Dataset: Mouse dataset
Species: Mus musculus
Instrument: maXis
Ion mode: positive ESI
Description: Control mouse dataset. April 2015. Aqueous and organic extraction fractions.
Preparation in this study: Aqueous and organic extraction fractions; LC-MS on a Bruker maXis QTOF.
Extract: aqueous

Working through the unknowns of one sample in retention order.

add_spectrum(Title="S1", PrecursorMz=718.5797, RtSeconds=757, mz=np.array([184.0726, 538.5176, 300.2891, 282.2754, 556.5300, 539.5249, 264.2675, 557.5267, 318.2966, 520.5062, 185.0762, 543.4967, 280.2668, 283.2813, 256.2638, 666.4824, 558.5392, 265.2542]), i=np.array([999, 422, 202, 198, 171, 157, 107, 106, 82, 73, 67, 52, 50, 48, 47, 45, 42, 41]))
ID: Neutral losses: C6H10O5 to 556.5300, C6H12O6 to 538.5176. No formula scored well. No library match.

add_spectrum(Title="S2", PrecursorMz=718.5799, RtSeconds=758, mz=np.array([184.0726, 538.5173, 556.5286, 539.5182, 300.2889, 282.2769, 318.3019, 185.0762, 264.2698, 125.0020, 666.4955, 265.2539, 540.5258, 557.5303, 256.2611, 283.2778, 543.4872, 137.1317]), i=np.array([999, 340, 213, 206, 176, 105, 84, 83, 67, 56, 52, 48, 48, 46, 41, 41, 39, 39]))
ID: Neutral losses: C6H10O5 to 556.5286, C6H12O6 to 538.5173. No formula scored well. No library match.

add_spectrum(Title="S3", PrecursorMz=826.5343, RtSeconds=760, mz=np.array([184.0731, 643.4672, 826.5345, 146.9821, 767.4612, 644.4734, 768.4602, 645.4838, 185.0767, 621.4906, 124.9999, 646.4757, 824.5699, 337.2765, 824.6295, 683.5889, 186.0767, 622.4878]), i=np.array([999, 297, 239, 176, 140, 112, 79, 61, 58, 44, 41, 39, 36, 32, 26, 25, 22, 22]), assignment=["", "", "C48H77NO8P+ precursor", "C4H4O4P+", "C45H68O8P+ loss of C3H9N", "", "C44H67NO8P+ loss of C4H10", "", "", "C41H65O4+", "C2H6O4P+", "", "", "", "", "", "", ""])
ID: Tentatively the lipid PC 40:9;O (C48H78NO9P, [M+H-H2O]+). A better scan would help confirm this.

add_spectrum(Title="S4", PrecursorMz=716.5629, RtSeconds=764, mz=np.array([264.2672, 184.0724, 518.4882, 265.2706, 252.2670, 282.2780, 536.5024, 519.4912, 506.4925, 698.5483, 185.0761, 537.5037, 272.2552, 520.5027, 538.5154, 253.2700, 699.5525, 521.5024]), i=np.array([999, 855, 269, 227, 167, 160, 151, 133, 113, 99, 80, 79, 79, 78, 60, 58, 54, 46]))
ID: Neutral losses: C6H12O6 to 536.5024. Ranked ion formulas (unconfirmed): C47H74NO4+ (score 0.16, explains 84%). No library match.

add_spectrum(Title="S5", PrecursorMz=828.5496, RtSeconds=785, mz=np.array([184.0729, 645.4828, 828.5490, 769.4743, 646.4863, 146.9813, 770.4804, 185.0766, 623.5027, 647.4915, 771.4812, 124.9988, 624.5046]), i=np.array([999, 319, 277, 226, 169, 134, 103, 68, 59, 51, 44, 31, 25]), assignment=["", "", "C46H80NNaO8P+ precursor", "C43H71NaO8P+ loss of C3H9N", "C37H70NNaO4P+ loss of C9H10O4", "C2H5NaO4P+", "", "", "", "", "", "", ""])
ID: Ion formula probably C46H80NNaO8P+. Class: Glycerophospholipids.

add_spectrum(Title="S6", PrecursorMz=828.5491, RtSeconds=786, mz=np.array([184.0730, 645.4835, 828.5481, 769.4753, 646.4885, 146.9812, 770.4776, 623.5040, 647.4803, 771.4855, 624.5031, 185.0763, 513.2322, 147.9848, 164.9908, 186.0772]), i=np.array([999, 500, 447, 385, 258, 241, 172, 72, 71, 66, 54, 51, 35, 23, 23, 23]), assignment=["", "", "C46H80NNaO8P+ precursor", "C43H71NaO8P+ loss of C3H9N", "", "C2H5NaO4P+", "", "", "", "C43H73NaO8P+ loss of C3H7N", "", "", "", "", "", ""])
ID: Ion formula probably C46H80NNaO8P+. Class: Glycerophospholipids.

add_spectrum(Title="S7", PrecursorMz=828.5491, RtSeconds=787, mz=np.array([184.0729, 645.4838, 828.5462, 769.4750, 146.9813, 646.4876, 770.4783, 623.4994, 647.4907, 624.5046, 771.4846, 185.0764, 124.9982, 441.2368, 513.2372, 478.3236, 514.2402]), i=np.array([999, 571, 496, 382, 262, 254, 174, 111, 50, 41, 41, 39, 35, 28, 25, 22, 21]), assignment=["", "", "C46H80NNaO8P+ precursor", "C43H71NaO8P+ loss of C3H9N", "C2H5NaO4P+", "", "", "", "", "", "", "", "", "", "", "", ""])
ID: Ion formula probably C46H80NNaO8P+. Class: Glycerophospholipids.

add_spectrum(Title="S8", PrecursorMz=794.5811, RtSeconds=828, mz=np.array([184.0729, 651.5312, 653.5464, 652.5336, 654.5526, 185.0766, 341.3050, 267.2688, 655.5478, 117.0709, 123.1169, 354.2782, 385.2704, 145.1007, 186.0786, 187.0800, 137.1317, 157.1009]), i=np.array([999, 328, 241, 212, 131, 62, 46, 44, 39, 32, 28, 26, 24, 24, 24, 23, 22, 22]), assignment=["", "C36H76O7P+ loss of C6H9NO3", "C36H78O7P+ loss of C6H7NO3", "", "C39H77NO4P+ loss of C3H8O6", "", "C21H41O3+", "C18H35O+", "", "", "", "", "", "", "", "", "", ""])
ID: Ion formula probably C42H85NO10P+. Class: Glycerophospholipids.

add_spectrum(Title="S9", PrecursorMz=728.5577, RtSeconds=838, mz=np.array([184.0733, 337.2697, 589.5450, 339.2864, 591.5332, 392.2862, 265.2512, 590.5363, 585.5079, 361.2733, 390.2854, 294.3192, 362.2834, 123.0804, 338.2765, 121.1100, 308.3037, 364.2564]), i=np.array([999, 495, 427, 395, 240, 198, 175, 175, 166, 158, 148, 121, 118, 112, 109, 108, 107, 107]), assignment=["", "C21H37O3+", "", "C21H39O3+", "C38H71O4+ loss of C3H8NO3P", "", "C18H33O+", "", "", "C23H37O3+", "", "", "", "C8H11O+", "", "", "", "C18H39NO4P+"])
ID: Ion formula probably C41H79NO7P+. Class: Glycerophospholipids.

add_spectrum(Title="S10", PrecursorMz=740.5255, RtSeconds=839, mz=np.array([603.5333, 184.0735, 601.5186, 602.5245, 306.2810, 263.2363, 185.0760, 95.0847, 123.1165, 361.2726, 604.5461, 599.4946, 186.0786, 310.3116, 265.2512, 163.1479, 600.5012, 179.1751]), i=np.array([999, 191, 100, 66, 57, 50, 49, 43, 41, 39, 38, 33, 32, 29, 29, 27, 27, 27]), assignment=["C39H71O4+ loss of C2H4NO4P", "", "C39H69O4+ loss of C2H6NO4P", "", "", "C18H31O+", "", "C7H11+", "C9H15+", "", "", "", "", "", "", "", "", ""])
ID: Ion formula probably C41H75NO8P+. A better scan would help confirm this.

add_spectrum(Title="S11", PrecursorMz=537.5344, RtSeconds=840, mz=np.array([264.2690, 282.2803, 283.2812, 265.2679, 252.2628, 256.2688, 284.2973, 522.5215, 299.3058, 281.2964, 520.5079, 266.2842, 504.5137, 490.4910, 280.2585, 187.0974, 301.3058, 302.3060]), i=np.array([999, 744, 249, 199, 197, 125, 98, 97, 94, 81, 73, 62, 56, 54, 50, 44, 41, 41]), assignment=["C18H34N+", "C18H36NO+", "", "", "", "", "", "", "C18H39N2O+", "C18H37N2+", "C34H66NO2+ loss of NH3", "C18H36N+", "", "", "", "", "", "C18H40NO2+"])
ID: Tentatively N-(1-amino-3-hydroxyoctadec-4-en-2-yl)hexadecanamide, CCCCCCCCCCCCCC=CC(O)C(CN)NC(=O)CCCCCCCCCCCCCCC or a related isomer (C34H68N2O2, [M+H]+).
Ranked candidates for C34H68N2O2 [M+H]+: N-(1-amino-3-hydroxyoctadec-4-en-2-yl)hexadecanamide, CCCCCCCCCCCCCC=CC(O)C(CN)NC(=O)CCCCCCCCCCCCCCC (0.57); none of these (0.43)

add_spectrum(Title="S12", PrecursorMz=792.5570, RtSeconds=841, mz=np.array([184.0734, 185.0761, 651.5359, 186.0766, 653.5510, 652.5375, 655.5631, 604.5352, 788.6158, 654.5496, 789.6022, 605.5404, 125.0014, 603.5285, 164.0070, 649.5184, 790.6304, 792.5576]), i=np.array([999, 204, 186, 166, 143, 98, 78, 55, 55, 53, 47, 42, 31, 31, 30, 28, 23, 23]), assignment=["", "", "C43H71O4+ loss of C2H8NO4P", "", "C43H73O4+ loss of C2H6NO4P", "C39H75NO4P+ loss of C6H4O4", "C43H75O4+ loss of C2H4NO4P", "", "", "", "", "", "", "", "", "", "", "C45H79NO8P+ precursor"])
ID: Composition C45H79NO8P+; not identified further. Class: Glycerophospholipids. A better scan would help confirm this.

add_spectrum(Title="S13", PrecursorMz=824.6227, RtSeconds=846, mz=np.array([184.0738, 185.0738, 824.6172, 681.5790, 821.6454, 124.9985, 207.9969, 683.6509, 821.6296, 820.6023, 465.3612, 628.5408, 538.2549, 446.2796, 419.2554, 786.6265, 502.3476, 822.6146]), i=np.array([999, 151, 109, 79, 65, 50, 46, 42, 42, 41, 41, 41, 40, 39, 39, 38, 37, 37]), assignment=["", "", "", "", "", "C2H6O4P+", "", "", "", "", "", "", "", "", "", "", "", ""])
ID: Ion formula probably C47H87NO8P+.

add_spectrum(Title="S14", PrecursorMz=834.6017, RtSeconds=851, mz=np.array([184.0727, 834.6005, 185.0773, 651.5365, 146.9840, 773.4966, 652.5477, 649.5219, 832.5752, 693.6106, 775.5082, 650.5264, 183.9729, 270.7736, 149.1272, 185.1316, 526.3187, 490.2472]), i=np.array([999, 151, 131, 101, 92, 79, 55, 53, 52, 51, 50, 48, 46, 45, 44, 44, 39, 37]), assignment=["", "C48H85NO8P+ precursor", "", "C43H71O4+ loss of C5H14NO4P", "C4H4O4P+", "", "", "C43H69O4+ loss of C5H16NO4P", "", "", "", "", "", "", "", "C14H17+", "", ""])
ID: C48H85NO8P+; most likely C48H84NO8P as [M+H]+. No structure assigned. Class: Glycerophospholipids.

add_spectrum(Title="S15", PrecursorMz=804.5826, RtSeconds=856, mz=np.array([184.0719, 385.2682, 386.2847, 665.5887, 603.5349, 749.5035, 155.0097, 625.5164, 336.3311, 747.4762, 420.3265, 666.5965, 801.6117, 164.0038, 626.5175, 159.0800, 161.1526, 107.0837]), i=np.array([999, 402, 179, 170, 165, 158, 138, 133, 106, 89, 88, 86, 86, 84, 79, 78, 76, 75]), assignment=["", "C18H42O6P+", "C28H36N+", "C45H77O3+ loss of C2H6NO4P", "C39H71O4+", "", "C3H8O5P+", "", "", "", "", "", "", "", "", "C11H11O+", "C9H21O2+", "C8H11+"])
ID: Ion formula probably C47H83NO7P+. A better scan would help confirm this.

add_spectrum(Title="S16", PrecursorMz=780.5823, RtSeconds=863, mz=np.array([184.0730, 637.5468, 639.5653, 640.5598, 389.3023, 387.2888, 641.5836, 638.5584, 778.5567, 721.4883, 203.1782, 598.4905, 307.3018, 390.3058, 599.4900, 185.0735, 146.9864, 359.2542]), i=np.array([999, 231, 222, 182, 149, 142, 115, 101, 88, 86, 82, 81, 80, 77, 76, 75, 70, 70]), assignment=["", "", "C43H75O3+ loss of C2H8NO4P", "", "C25H41O3+", "C25H39O3+", "C43H77O3+ loss of C2H6NO4P", "C39H77NO3P+ loss of C6H6O4", "", "", "C15H23+", "", "", "", "", "", "", "C23H35O3+"])
ID: Ion formula probably C45H83NO7P+.

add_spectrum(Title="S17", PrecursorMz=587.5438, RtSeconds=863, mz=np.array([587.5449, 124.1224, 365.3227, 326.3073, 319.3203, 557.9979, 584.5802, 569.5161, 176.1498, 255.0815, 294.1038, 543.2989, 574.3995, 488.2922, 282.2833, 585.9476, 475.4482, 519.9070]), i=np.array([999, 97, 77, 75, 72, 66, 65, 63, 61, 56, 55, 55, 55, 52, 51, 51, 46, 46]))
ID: Composition C36H72N2NaO2+; not identified further. Another ion of the same compound would help confirm this.

add_spectrum(Title="S18", PrecursorMz=776.5618, RtSeconds=869, mz=np.array([184.0733, 385.2719, 637.5544, 387.2859, 389.3041, 639.5709, 774.5894, 149.1369, 721.4634, 638.5543, 169.1990, 631.5922, 528.9865, 120.9567, 147.1192, 161.1284, 273.1203, 388.2720]), i=np.array([999, 579, 336, 332, 245, 197, 178, 158, 158, 151, 143, 139, 130, 128, 126, 120, 116, 116]), assignment=["", "", "C43H73O3+ loss of C2H6NO4P", "C25H39O3+", "C25H41O3+", "C43H75O3+ loss of C2H4NO4P", "", "", "", "", "", "", "", "", "", "", "", ""])
ID: Ion formula probably C45H79NO7P+. A better scan would help confirm this.

add_spectrum(Title="S19", PrecursorMz=646.6093, RtSeconds=876, mz=np.array([264.2686, 262.2512, 265.2721, 280.2603, 628.5984, 252.2690, 251.2573, 263.2507, 250.2511, 281.2612, 283.2768, 629.5972, 151.1488, 282.2819, 226.0357, 254.2782, 247.2440, 347.3241]), i=np.array([999, 629, 231, 227, 212, 203, 173, 167, 144, 132, 112, 91, 84, 75, 69, 68, 67, 67]), assignment=["C18H34N+", "C18H32N+", "", "C18H34NO+", "C42H78NO2+ loss of H2O", "C17H34N+", "", "", "C17H32N+", "", "", "", "C11H19+", "", "", "", "", ""])
ID: Ion formula probably C42H80NO3+. Class: Sphingolipids.

add_spectrum(Title="S20", PrecursorMz=812.6095, RtSeconds=890, mz=np.array([184.0712, 208.0005, 812.6196, 185.0732, 635.4154, 749.5492, 809.5897, 164.0050, 630.5665, 104.1061, 250.2639, 628.5211, 478.3392, 625.5060, 549.0020, 749.4869, 150.1279, 197.0796]), i=np.array([999, 169, 134, 106, 106, 106, 106, 104, 104, 96, 96, 93, 91, 89, 88, 88, 86, 86]), assignment=["", "", "C46H87NO8P+ precursor", "", "", "C44H78O7P+ loss of C2H9NO", "", "", "", "C5H14NO+", "", "", "", "", "", "", "C10H16N+", "C10H13O4+"])
ID: Ion formula probably C46H87NO8P+.

add_spectrum(Title="S21", PrecursorMz=780.5526, RtSeconds=976, mz=np.array([146.9815, 184.0734, 780.5479, 597.4835, 721.4774, 723.4927, 598.4867, 641.5845, 599.4995, 722.4821, 575.5026, 577.5160, 724.4952, 722.5522, 600.4977, 578.5264, 778.5632, 637.5574]), i=np.array([999, 697, 578, 446, 366, 241, 207, 184, 179, 176, 169, 162, 111, 99, 85, 63, 60, 55]), assignment=["", "", "C44H79NO8P+ precursor", "", "C41H70O8P+ loss of C3H9N", "C41H72O8P+ loss of C3H7N", "", "C43H77O3+ loss of CH2NO5P", "C39H67O4+ loss of C5H12NO4P", "", "C37H67O4+", "C37H69O4+", "", "", "C38H66NO4+ loss of C6H13O4P", "", "", "C43H73O3+ loss of CH6NO5P"])
ID: Ion formula probably C44H79NO8P+. Class: Glycerophospholipids.

add_spectrum(Title="S22", PrecursorMz=834.5976, RtSeconds=977, mz=np.array([651.5305, 146.9814, 834.5983, 184.0733, 649.5163, 775.5222, 207.9988, 652.5331, 832.5762, 776.5262, 629.5507, 773.5120, 774.5078, 650.5180, 630.5487, 774.5809, 341.3044, 653.5333]), i=np.array([999, 911, 891, 829, 516, 501, 412, 357, 330, 327, 254, 248, 238, 231, 214, 175, 137, 123]), assignment=["", "", "C48H85NO8P+ precursor", "", "", "C45H76O8P+ loss of C3H9N", "C5H7NO6P+", "", "", "C44H75NO8P+ loss of C4H10", "C41H73O4+", "", "", "", "", "", "C21H41O3+", ""])
ID: Probably PC 40:6, C48H84NO8P, as [M+H]+. A better scan would help confirm this.

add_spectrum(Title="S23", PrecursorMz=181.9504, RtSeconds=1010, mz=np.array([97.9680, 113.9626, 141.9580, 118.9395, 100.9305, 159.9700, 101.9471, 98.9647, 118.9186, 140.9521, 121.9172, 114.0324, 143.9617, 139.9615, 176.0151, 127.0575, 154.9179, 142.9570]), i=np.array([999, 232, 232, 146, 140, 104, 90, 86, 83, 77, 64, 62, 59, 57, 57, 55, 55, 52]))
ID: Likely inorganic or metal-containing ion.
